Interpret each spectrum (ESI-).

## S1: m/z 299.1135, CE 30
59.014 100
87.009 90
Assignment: The ion is C14H19O7-. This scan alone may not settle the call. The spectrum may be mixed. Eluted at 616 s.
Fragment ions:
87.009: C3H3O3-
59.014: C2H3O2-

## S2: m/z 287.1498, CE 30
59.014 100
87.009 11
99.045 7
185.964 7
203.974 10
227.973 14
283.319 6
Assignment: Tentative composition C14H23O6-. The spectrum may be mixed. Eluted at 616 s.
Fragment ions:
99.045: C5H7O2-
87.009: C3H3O3-
59.014: C2H3O2-

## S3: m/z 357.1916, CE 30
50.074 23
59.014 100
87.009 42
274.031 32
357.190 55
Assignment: Tentative composition C18H29O7-. The spectrum may be mixed. Eluted at 617 s.
Fragment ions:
357.190: C18H29O7- precursor
87.009: C3H3O3-
59.014: C2H3O2-

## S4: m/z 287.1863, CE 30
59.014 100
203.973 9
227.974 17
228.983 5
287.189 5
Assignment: Tentative composition C15H27O5-. This ion alone may not settle the call. The spectrum may be mixed. Eluted at 618 s.
Fragment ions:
287.189: C15H27O5- precursor
59.014: C2H3O2-

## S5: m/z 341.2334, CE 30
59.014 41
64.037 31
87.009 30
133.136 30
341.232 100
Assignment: Tentative composition C19H33O5-. This scan alone may not settle the call. The spectrum may be mixed. Eluted at 616 s.
Fragment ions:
341.232: C19H33O5- precursor
87.009: C3H3O3-
59.014: C2H3O2-

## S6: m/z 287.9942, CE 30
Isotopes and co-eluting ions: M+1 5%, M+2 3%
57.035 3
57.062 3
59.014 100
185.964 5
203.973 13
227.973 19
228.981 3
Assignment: Tentative formulas, best first: C8H8N3O5P2- 0.61; C6H11NO8PS- 0.15. Top candidate: [M-H]- of C8H9N3O5P2. If C8H8N3O5P2-: peaks explained: 227.973 C6H4N3O3P2-, 203.973 C4H4N3O3P2-, 59.014 C2H3O2-. Precursor loses C2H4O2 to 227.973. Eluted at 617 s.

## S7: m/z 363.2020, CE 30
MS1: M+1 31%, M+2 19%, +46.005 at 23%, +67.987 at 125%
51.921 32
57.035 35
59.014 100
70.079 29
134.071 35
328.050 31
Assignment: The ion is C17H31O8-. This scan alone may not settle the call. Eluted at 617 s.
Fragment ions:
59.014: C2H3O2-
57.035: C3H5O-

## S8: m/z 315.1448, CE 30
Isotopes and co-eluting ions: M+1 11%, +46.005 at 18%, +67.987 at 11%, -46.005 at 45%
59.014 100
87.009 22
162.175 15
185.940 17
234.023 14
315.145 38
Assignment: Tentative composition C15H23O7-. This scan alone may not settle the call. Eluted at 617 s.
Fragment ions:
315.145: C15H23O7- precursor
87.009: C3H3O3-
59.014: C2H3O2-

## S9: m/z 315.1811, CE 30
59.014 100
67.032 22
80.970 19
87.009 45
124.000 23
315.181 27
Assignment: Tentative composition C16H27O6-. The spectrum may be mixed. Eluted at 616 s.
Fragment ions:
315.181: C16H27O6- precursor
87.009: C3H3O3-
59.014: C2H3O2-

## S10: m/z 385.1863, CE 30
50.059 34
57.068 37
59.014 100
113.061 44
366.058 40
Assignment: Tentative composition C19H29O8-. The spectrum may be mixed. Eluted at 616 s.
Fragment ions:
113.061: C6H9O2-
59.014: C2H3O2-

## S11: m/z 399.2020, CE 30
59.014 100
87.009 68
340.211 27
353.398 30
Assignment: Tentative composition C20H31O8-. The spectrum may be mixed. Eluted at 618 s.
Fragment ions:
87.009: C3H3O3-
59.014: C2H3O2-

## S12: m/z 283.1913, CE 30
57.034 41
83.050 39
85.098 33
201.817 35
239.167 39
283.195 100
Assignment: Tentative composition C16H27O4-. The spectrum may be mixed. Eluted at 618 s.

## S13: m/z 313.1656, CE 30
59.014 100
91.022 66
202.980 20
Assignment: Tentative composition C16H25O6-. This scan alone may not settle the call. The spectrum may be mixed. Eluted at 617 s.
Fragment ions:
59.014: C2H3O2-

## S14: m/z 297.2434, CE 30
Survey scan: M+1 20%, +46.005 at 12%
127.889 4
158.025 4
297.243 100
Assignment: The ion is C18H33O3-. This scan alone may not settle the call. Eluted at 617 s.

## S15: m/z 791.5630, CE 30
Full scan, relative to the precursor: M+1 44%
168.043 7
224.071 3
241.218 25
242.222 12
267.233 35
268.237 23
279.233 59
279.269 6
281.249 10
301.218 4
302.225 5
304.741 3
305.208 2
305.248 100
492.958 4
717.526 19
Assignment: The ion is C42H81NO10P-. What was isolated is the M+1 isotope of that ion. Eluted at 616 s.

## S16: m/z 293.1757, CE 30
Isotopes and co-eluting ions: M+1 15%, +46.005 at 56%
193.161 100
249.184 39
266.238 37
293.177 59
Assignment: C17H25O4-; most likely C17H26O4 as [M-H]-. No structure assigned. Eluted at 617 s.

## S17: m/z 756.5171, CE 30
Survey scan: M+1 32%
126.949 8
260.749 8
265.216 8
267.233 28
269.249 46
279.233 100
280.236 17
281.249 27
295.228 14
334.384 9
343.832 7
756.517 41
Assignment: Tentative composition C41H75NO9P-. Eluted at 616 s.
Fragment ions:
756.517: C41H75NO9P- precursor
295.228: C18H31O3-
281.249: C18H33O2-
279.233: C18H31O2-
269.249: C17H33O2-
267.233: C17H31O2-
265.216: C17H29O2-

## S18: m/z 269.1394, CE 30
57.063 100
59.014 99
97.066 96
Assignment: Tentative composition C14H21O5-. This scan alone may not settle the call. The spectrum may be mixed. Eluted at 618 s.
Fragment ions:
97.066: C6H9O-
59.014: C2H3O2-

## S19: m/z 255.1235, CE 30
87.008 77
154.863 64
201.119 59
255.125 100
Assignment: Tentative composition C13H19O5-. The spectrum may be mixed. Eluted at 616 s.

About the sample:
Source: Caenorhabditis elegans
Acquired on: Thermo Orbitrap ID-X Tribrid
Material: whole worms (day 1 adults)
Medium: NGM plates with OP50, 51 mM NaCl
Genotype: wild type
Method: negative mode lipidomics, C18
Time: day 1 adult
Sample: sample source: C.Elegans tissue
Study: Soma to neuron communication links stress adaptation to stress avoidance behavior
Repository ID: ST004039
